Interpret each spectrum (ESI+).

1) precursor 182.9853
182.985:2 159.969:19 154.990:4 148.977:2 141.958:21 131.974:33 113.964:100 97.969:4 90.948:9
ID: Likely inorganic or metal-containing ion. Retention 788 s.

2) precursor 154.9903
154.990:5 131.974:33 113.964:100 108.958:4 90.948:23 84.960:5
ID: Likely inorganic or metal-containing ion. Retention 788 s.

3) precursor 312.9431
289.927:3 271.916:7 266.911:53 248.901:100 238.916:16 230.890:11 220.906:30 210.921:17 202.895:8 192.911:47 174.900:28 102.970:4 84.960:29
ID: Likely inorganic or metal-containing ion. Retention 789 s.

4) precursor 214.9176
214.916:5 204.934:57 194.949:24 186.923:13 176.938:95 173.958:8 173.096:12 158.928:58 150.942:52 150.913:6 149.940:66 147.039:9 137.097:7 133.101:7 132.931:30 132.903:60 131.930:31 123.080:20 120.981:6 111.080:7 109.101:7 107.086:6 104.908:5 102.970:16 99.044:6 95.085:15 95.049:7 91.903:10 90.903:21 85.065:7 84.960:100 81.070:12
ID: Likely inorganic or metal-containing ion. Retention 790 s.

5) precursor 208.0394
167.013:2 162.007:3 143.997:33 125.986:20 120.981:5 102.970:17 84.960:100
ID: Probably not a sample metabolite as such: calcium adduct ion, CaC7H10N3O2+. Retention 790 s.

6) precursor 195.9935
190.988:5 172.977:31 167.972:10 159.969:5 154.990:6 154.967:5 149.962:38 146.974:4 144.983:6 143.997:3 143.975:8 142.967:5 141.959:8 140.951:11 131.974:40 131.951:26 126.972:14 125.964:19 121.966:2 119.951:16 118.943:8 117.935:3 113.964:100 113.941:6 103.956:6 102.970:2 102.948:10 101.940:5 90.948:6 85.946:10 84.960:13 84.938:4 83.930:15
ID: Likely inorganic or metal-containing ion. Retention 790 s.

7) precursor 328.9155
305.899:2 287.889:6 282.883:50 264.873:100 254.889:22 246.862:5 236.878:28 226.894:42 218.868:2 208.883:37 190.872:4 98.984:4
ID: Likely inorganic or metal-containing ion. Retention 791 s.

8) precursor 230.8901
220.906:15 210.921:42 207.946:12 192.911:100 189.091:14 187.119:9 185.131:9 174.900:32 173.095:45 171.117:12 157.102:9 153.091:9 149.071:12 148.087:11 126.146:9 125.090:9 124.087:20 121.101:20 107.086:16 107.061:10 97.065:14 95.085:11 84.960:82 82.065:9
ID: Likely inorganic or metal-containing ion. A better scan would help confirm this. Retention 792 s.

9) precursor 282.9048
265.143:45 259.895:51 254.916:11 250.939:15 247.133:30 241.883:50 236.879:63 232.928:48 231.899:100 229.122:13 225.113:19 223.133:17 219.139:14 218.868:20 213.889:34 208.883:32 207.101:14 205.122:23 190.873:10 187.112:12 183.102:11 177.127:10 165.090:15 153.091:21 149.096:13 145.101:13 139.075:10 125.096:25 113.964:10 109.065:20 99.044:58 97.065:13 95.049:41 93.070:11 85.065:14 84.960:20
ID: No formula scored well. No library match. Retention 792 s.

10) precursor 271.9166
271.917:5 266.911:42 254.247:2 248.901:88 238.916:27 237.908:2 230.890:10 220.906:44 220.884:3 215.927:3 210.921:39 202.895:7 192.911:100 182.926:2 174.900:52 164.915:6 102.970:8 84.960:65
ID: Likely inorganic or metal-containing ion. Retention 794 s.

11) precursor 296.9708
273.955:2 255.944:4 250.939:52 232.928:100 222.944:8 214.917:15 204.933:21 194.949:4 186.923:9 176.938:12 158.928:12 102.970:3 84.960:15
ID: Likely inorganic or metal-containing ion. Retention 796 s.

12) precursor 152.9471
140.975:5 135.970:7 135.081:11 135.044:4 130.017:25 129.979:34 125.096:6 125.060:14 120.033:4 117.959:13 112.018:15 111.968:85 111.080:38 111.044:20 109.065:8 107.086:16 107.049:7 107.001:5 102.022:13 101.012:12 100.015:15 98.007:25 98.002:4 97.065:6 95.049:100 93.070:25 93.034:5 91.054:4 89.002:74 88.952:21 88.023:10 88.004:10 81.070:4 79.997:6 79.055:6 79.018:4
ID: No formula scored well. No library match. Retention 801 s.

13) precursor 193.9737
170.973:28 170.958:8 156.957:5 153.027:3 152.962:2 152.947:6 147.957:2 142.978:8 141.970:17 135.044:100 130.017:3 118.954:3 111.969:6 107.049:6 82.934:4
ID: Likely inorganic or metal-containing ion. Retention 804 s.

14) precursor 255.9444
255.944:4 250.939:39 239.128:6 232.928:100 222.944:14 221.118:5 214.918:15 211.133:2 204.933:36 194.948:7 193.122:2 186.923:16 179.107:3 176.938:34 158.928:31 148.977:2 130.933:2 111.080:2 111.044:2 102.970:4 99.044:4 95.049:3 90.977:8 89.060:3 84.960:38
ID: Likely inorganic or metal-containing ion. Retention 806 s.

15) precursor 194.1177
194.118:100[precursor] 188.924:1 176.079:2 171.038:3 170.973:16 170.958:4 156.958:2 153.028:3 152.947:2 147.957:2 142.978:4 141.970:12 135.044:52[C8H7O2+] 134.105:2 130.017:1 129.979:1 118.954:2 111.968:2 107.049:3[C7H7O+] 82.934:4
ID: The ion is C11H16NO2+. A better scan would help confirm this. Retention 808 s.
Ranked candidates for C11H16NO2 [M]+: 0.39 (4-carboxyphenyl)methyl-trimethylazanium, C[N+](C)(C)Cc1ccc(C(=O)O)cc1 | 0.61 not listed

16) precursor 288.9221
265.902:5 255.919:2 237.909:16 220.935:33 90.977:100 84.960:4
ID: Likely inorganic or metal-containing ion. Retention 808 s.

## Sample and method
Source given for the study: environmental samples
Mass spectrometer: Q Exactive
Preparation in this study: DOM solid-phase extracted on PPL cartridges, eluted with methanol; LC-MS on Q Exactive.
Sample metadata: material: seawater dissolved organic matter (PPL extract); extract: PPL solid-phase extraction, methanol; setting: water depth 12 m
Project: DOM - Patagonia Fjord
Accession: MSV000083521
